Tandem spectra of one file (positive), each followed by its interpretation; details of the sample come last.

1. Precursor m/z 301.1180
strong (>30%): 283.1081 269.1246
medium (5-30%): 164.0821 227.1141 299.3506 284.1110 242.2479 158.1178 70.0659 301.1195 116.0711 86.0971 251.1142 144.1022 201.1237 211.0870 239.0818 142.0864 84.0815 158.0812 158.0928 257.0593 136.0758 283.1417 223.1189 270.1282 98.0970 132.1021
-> Precursor loses H2O to 283.1081. Small ions: 158.1178 C8H16NO2+, 158.0928 C6H12N3O2+, 144.1022 C7H14NO2+, 142.0864 C7H12NO2+, 136.0758 C8H10NO+, 132.1021 C6H14NO2+, 116.0711 C5H10NO2+, 98.0970 C6H12N+, 86.0971 C5H12N+, 84.0815 C5H10N+. Formula: undetermined. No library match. Elutes at 7.2 min.

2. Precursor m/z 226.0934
strong (>30%): 169.0722 [C6H9N4O2+ loss of C2H3NO] 195.0753 [C7H9N5O2+•] 226.0934 [C8H12N5O3+ (precursor)]
medium (5-30%): 224.1282 70.0660 [C4H8N+ loss of C4H4N4O3] 128.0708 [C6H10NO2+ loss of C2H2N4O] 142.0611 [C5H8N3O2+ loss of C3H4N2O] 183.0900 110.0605 [C6H8NO+ loss of C2H4N4O2] 96.0449 [C5H6NO+ loss of C3H6N4O2] 194.0675 [C7H8N5O2+ loss of CH4O] 181.1336 133.0319 208.0976 224.0937 126.0553 [C6H8NO2+ loss of C2H4N4O] 178.1224
weak (<5%): 170.0761 86.0971 [C5H12N+ loss of C3N4O3] 183.0757 160.1121 184.0608 151.0615 [C6H7N4O+ loss of C2H5NO2] 208.0603 166.0584 196.0785 85.0292 [C4H5O2+ loss of C4H7N5O] 153.0409 [C5H5N4O2+ loss of C3H7NO]
-> Likely formula C8H11N5O3 ([M+H]+, ion C8H12N5O3+). Confidence 0.84. Elutes at 7.1 min.

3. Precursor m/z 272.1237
strong (>30%): 70.0659 [C4H8N+] 254.1138 [C11H16N3O4+ loss of H2O] 272.1250 [C11H18N3O5+ (precursor)] 126.0552 [C6H8NO2+ loss of C5H10N2O3] 270.3157
medium (5-30%): 97.0766 [C5H9N2+ loss of C6H9NO5] 143.0817 [C6H11N2O2+ loss of C5H7NO3] 86.0971 [C5H12N+ loss of C6H6N2O5] 108.0449 [C6H6NO+ loss of C5H12N2O4] 112.0761 [C6H10NO+ loss of C5H8N2O4] 236.1036 [C11H14N3O3+ loss of 2 H2O] 130.0500 [C5H8NO3+ loss of C6H10N2O2] 159.0765 [C6H11N2O3+ loss of C5H7NO2] 182.0928 [C8H12N3O2+ loss of C3H6O3] 173.0925 [C7H13N2O3+ loss of C4H5NO2] 84.0451 [C4H6NO+ loss of C7H12N2O4] 164.0818 [C8H10N3O+ loss of C3H8O4] 254.2483 255.1186 97.0290 [C5H5O2+ loss of C6H13N3O3] 98.0970 [C6H12N+ loss of C5H6N2O5] 209.0921 [C10H13N2O3+ loss of CH5NO2] 104.0711 [C4H10NO2+ loss of C7H8N2O3] 58.0660 [C3H8N+] 112.1125 [C7H14N+ loss of C4H4N2O5] 128.0710 [C6H10NO2+ loss of C5H8N2O3] 248.0029 84.0815 [C5H10N+ loss of C6H8N2O5]
-> Best ion formula, uncertain: C11H18N3O5+. Confidence 0.63. Elutes at 7.2 min.

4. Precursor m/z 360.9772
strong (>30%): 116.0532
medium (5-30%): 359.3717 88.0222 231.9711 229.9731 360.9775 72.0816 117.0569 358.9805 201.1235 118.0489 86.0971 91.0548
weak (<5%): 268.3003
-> Small ions: 91.0548 C7H7+, 86.0971 C5H12N+. Formula: undetermined. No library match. Elutes at 7.4 min.

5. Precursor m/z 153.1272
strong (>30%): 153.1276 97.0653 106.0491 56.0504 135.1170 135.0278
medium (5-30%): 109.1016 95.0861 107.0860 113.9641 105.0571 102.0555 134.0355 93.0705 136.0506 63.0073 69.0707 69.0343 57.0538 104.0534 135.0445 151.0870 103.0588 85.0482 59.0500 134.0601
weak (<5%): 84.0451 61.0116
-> The ion is C10H17O+. Elutes at 7.3 min.

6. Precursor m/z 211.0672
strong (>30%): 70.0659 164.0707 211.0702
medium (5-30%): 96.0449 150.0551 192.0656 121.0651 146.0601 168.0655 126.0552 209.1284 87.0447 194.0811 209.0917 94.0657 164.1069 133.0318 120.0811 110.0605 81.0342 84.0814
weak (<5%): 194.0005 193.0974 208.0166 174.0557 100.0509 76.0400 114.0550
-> Small ions: 126.0552 C6H8NO2+, 96.0449 C5H6NO+, 94.0657 C6H8N+, 84.0814 C5H10N+. Formula: undetermined. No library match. Elutes at 7.3 min.

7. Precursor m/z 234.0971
strong (>30%): 150.0776 116.0710 [C5H10NO2+ loss of C4H6O4] 70.0659 [C4H8N+ loss of C5H8O6] 187.1079
medium (5-30%): 72.0816 [C4H10N+ loss of C5H6O6] 234.0980 [C9H16NO6+ (precursor)] 118.0866 [C5H12NO2+ loss of C4H4O4] 216.0870 [C9H14NO5+ loss of H2O] 216.1240 70.0296 [C3H4NO+ loss of C6H12O5] 74.0244 [C2H4NO2+ loss of C7H12O4] 141.1024 162.0775 [C6H12NO4+ loss of C3H4O2]
weak (<5%): 151.0821 170.0813 [C8H12NO3+ loss of CH2O2 + H2O] 88.0763 [C4H10NO+ loss of C5H6O5] 232.1176 117.0743
-> Likely formula C9H15NO6 ([M+H]+, ion C9H16NO6+). Class: Carboxylic acids and derivatives. Confidence 0.79. Elutes at 7.2 min.
Possible structures for C9H15NO6 [M+H]+ (probability): 3-[bis(2-carboxyethyl)amino]propanoic acid, O=C(O)CCN(CCC(=O)O)CCC(=O)O: 21% | other: 79%

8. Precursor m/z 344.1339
strong (>30%): 240.2323 308.1130 [C15H18NO6+ loss of 2 H2O] 280.1182 [C14H18NO5+ loss of CH2O2 + H2O] 326.1234 [C15H20NO7+ loss of H2O] 330.0735 165.0548 [C9H9O3+ loss of C6H13NO5] 182.0815 [C9H12NO3+ loss of C6H10O5]
medium (5-30%): 136.0759 [C8H10NO+] 116.0709 [C5H10NO2+] 241.2357 148.0759 [C9H10NO+ loss of C6H12O7] 194.0813 [C10H12NO3+ loss of C5H10O5] 86.0971 [C5H12N+] 309.1166 127.0392 [C6H7O3+] 144.0656 [C6H10NO3+] 284.2945 201.1233 281.1222 97.0289 [C5H5O2+] 70.0659 [C4H8N+] 84.0815 [C5H10N+] 260.0916 [C14H14NO4+ loss of CH8O4] 327.1274 262.1071 60.0454 [C2H6NO+] 88.0762 [C4H10NO+] 72.0815 [C4H10N+]
-> Likely formula C15H21NO8 ([M+H]+, ion C15H22NO8+). Confidence 0.82. Elutes at 7.3 min.

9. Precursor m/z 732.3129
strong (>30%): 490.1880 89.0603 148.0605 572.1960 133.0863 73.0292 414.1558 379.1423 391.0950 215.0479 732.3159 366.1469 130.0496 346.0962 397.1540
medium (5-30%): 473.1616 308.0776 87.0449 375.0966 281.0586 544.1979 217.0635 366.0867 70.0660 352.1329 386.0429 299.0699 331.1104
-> Small ions: 148.0605 C5H10NO4+, 133.0863 C6H13O3+, 89.0603 C4H9O2+. Possible markers: 133.0863 (polyethylene glycol unit), 89.0603 (polyethylene glycol unit). Formula: undetermined. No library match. Elutes at 7.2 min.

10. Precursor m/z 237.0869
strong (>30%): 70.0659 [C4H8N+ loss of C7H5NO4] 146.0602 [C9H8NO+ loss of C2H5NO3]
medium (5-30%): 218.0757 123.0556 [C6H7N2O+ loss of C5H6O3] 108.0812 [C7H10N+ loss of C4H3NO4] 208.0161 147.0636 207.0321 202.0170 218.1021 74.0244 [C2H4NO2+ loss of C9H9NO2] 160.0605 [C6H10NO4+ loss of C5H3N]
weak (<5%): 195.0726 76.0401 [C2H6NO2+ loss of C9H7NO2] 142.0502 [C6H8NO3+ loss of C5H5NO]
-> Best ion formula, uncertain: C11H13N2O4+. Confidence 0.86. Elutes at 7.3 min.

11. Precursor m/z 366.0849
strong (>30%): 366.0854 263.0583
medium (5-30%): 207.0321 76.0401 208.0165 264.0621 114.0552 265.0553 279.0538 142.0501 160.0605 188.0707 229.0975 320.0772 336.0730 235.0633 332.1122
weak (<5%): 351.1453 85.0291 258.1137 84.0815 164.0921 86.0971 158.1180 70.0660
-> Small ions: 142.0501 C6H8NO3+, 114.0552 C5H8NO2+, 85.0291 C4H5O2+. Formula: undetermined. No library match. Elutes at 7.2 min.

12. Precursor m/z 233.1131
strong (>30%): 116.0710 [C5H10NO2+ loss of C4H7NO3] 70.0659 [C4H8N+ loss of C5H9NO5] 150.0776 104.0711 [C4H10NO2+ loss of C5H7NO3] 58.0661 [C3H8N+ loss of C6H9NO5] 187.1079 [C8H15N2O3+ loss of CH2O2]
medium (5-30%): 216.0869 [C9H14NO5+ loss of NH3] 72.0816 [C4H10N+ loss of C5H7NO5] 84.0451 [C4H6NO+ loss of C5H11NO4] 118.0865 [C5H12NO2+ loss of C4H5NO3] 170.0813 [C8H12NO3+ loss of CH5NO2] 130.0501 [C5H8NO3+ loss of C4H9NO2] 231.1135 70.0295 [C3H4NO+ loss of C6H13NO4] 216.1230 74.0244 [C2H4NO2+ loss of C7H13NO3] 233.1133 [C9H17N2O5+ (precursor)] 83.0610 [C4H7N2+ loss of C5H10O5]
weak (<5%): 141.1023 [C7H13N2O+ loss of C2H4O4]
-> Likely formula C9H16N2O5 ([M+H]+, ion C9H17N2O5+). Class: Carboxylic acids and derivatives. Confidence 0.87. Elutes at 7.2 min.

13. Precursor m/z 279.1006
strong (>30%): 150.0585 [C5H12NO2S+ loss of C5H7NO3] 262.1287 104.0534 [C4H10NS+ loss of C6H9NO5] 244.1182 133.0320 [C5H9O2S+ loss of C5H10N2O3] 216.1232 [C10H18NO4+ loss of HNOS] 130.0501 [C5H8NO3+ loss of C5H11NO2S] 84.0451 [C4H6NO+ loss of C6H13NO4S] 148.0607 [C5H10NO4+ loss of C5H9NOS] 102.0555 [C4H8NO2+ loss of C6H11NO3S]
medium (5-30%): 118.0866 [C5H12NO2+ loss of C5H7NO3S] 148.0970 [C6H14NO3+ loss of C4H5NO2S] 130.0865 [C6H12NO2+ loss of C4H7NO3S] 234.1339 102.0919 [C5H12NO+ loss of C5H7NO4S] 72.0816 [C4H10N+] 56.0504 [C3H6N+] 149.0236 [C8H5O3+ loss of C2H14N2O2S] 260.0769 231.1427 97.0290 [C5H5O2+ loss of C5H14N2O3S] 216.0687 [C9H14NO3S+ loss of CH5NO2] 259.1372 168.0659 [C8H10NO3+ loss of C2H9NO2S] 143.0581 198.1123 [C10H16NO3+ loss of H3NO2S] 127.0395 [C6H7O3+ loss of C4H12N2O2S] 214.0713 [C9H12NO5+ loss of CH7NS]
-> [M+H]+ of C10H18N2O5S; probably gamma-Glutamylmethionine, CSCCC(NC(=O)CCC(N)C(=O)O)C(=O)O or a near isomer. Class: Carboxylic acids and derivatives. Confidence 0.75. Elutes at 7.4 min.
Possible structures for C10H18N2O5S [M+H]+ (probability): gamma-Glutamylmethionine, CSCCC(NC(=O)CCC(N)C(=O)O)C(=O)O: 43% | other: 57%

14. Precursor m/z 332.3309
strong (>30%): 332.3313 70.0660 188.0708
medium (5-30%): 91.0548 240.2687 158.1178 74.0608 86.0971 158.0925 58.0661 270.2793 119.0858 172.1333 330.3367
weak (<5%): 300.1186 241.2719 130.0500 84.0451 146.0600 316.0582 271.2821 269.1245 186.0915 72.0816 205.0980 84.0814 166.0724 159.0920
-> Best ion formula, uncertain: C23H42N+. Elutes at 7.2 min.

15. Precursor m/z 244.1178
strong (>30%): 198.1127 [C10H16NO3+ loss of CH2O2] 242.2844 244.1183 [C11H18NO5+ (precursor)] 86.0971 [C5H12N+ loss of C6H6O5] 130.0501 [C5H8NO3+ loss of C6H10O2]
medium (5-30%): 210.0878 242.1151 72.0815 [C4H10N+ loss of C7H8O5] 70.0659 [C4H8N+ loss of C7H10O5] 169.0860 [C9H13O3+ loss of C2H5NO2] 128.0708 [C6H10NO2+ loss of C5H8O3] 142.0501 [C6H8NO3+ loss of C5H10O2] 84.0451 [C4H6NO+ loss of C7H12O4] 86.0607 [C4H8NO+ loss of C7H10O4] 188.0708 69.0708 [C5H9+ loss of C6H9NO5] 121.0650 [C8H9O+ loss of C3H9NO4] 215.1394 212.1040 96.0450 [C5H6NO+ loss of C6H12O4] 101.0603 [C5H9O2+ loss of C6H9NO3] 214.1187 199.1172 102.0554 [C4H8NO2+ loss of C7H10O3] 114.0553 [C5H8NO2+ loss of C6H10O3] 197.1282 74.0607 [C3H8NO+ loss of C8H10O4] 100.0760 [C5H10NO+ loss of C6H8O4]
-> Likely formula C11H17NO5 ([M+H]+, ion C11H18NO5+). Class: Carboxylic acids and derivatives. Confidence 0.84. Elutes at 7.2 min.

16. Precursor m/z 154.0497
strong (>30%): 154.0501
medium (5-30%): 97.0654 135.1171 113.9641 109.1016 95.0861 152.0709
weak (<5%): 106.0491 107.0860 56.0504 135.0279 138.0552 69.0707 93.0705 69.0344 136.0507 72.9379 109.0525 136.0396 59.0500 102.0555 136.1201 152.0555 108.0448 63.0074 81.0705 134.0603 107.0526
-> Likely formula C7H7NO3 ([M+H]+, ion C7H8NO3+). Elutes at 7.3 min.

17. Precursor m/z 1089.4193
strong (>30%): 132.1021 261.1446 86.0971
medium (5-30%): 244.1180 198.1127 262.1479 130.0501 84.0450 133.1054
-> Small ions: 132.1021 C6H14NO2+, 130.0501 C5H8NO3+, 86.0971 C5H12N+, 84.0450 C4H6NO+. Possible markers: 86.0971 (leucine or isoleucine immonium). Formula: undetermined. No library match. Elutes at 7.2 min.

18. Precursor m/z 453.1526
strong (>30%): 208.0162 [C10H7ClNO2+] 309.0638 [C14H14ClN2O4+ loss of C6H12N2O2]
medium (5-30%): 145.0973 [C6H13N2O2+] 70.0660 [C4H8N+] 247.0868 [C16H11N2O+] 281.0695 [C13H14ClN2O3+ loss of C7H12N2O3] 210.0130 209.0196 246.1451 [C10H20N3O4+] 310.0675
weak (<5%): 313.2734 311.0604
-> Best ion formula, uncertain: C20H26ClN4O6+. This ion alone may not settle the call. Confidence 0.51. Elutes at 7.3 min.

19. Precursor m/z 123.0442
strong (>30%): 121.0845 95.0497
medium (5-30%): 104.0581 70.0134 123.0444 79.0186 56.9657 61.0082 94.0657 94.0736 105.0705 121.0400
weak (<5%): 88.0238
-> The ion is C7H7O2+. Possibly formed in the source. Some main peaks are unassigned, so the spectrum may be mixed. Elutes at 7.2 min.

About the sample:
Source: Streptomyces nojiriensis
Mass spectrometer: Q Exactive HF
Genome: CP071139
Genotype: wild type
Material: culture extract
Strain: JCM 3382
Data set: LC-MS/MS analaysis of Streptomyces nojiriensis JCM 3382 for secondary metabolite screening
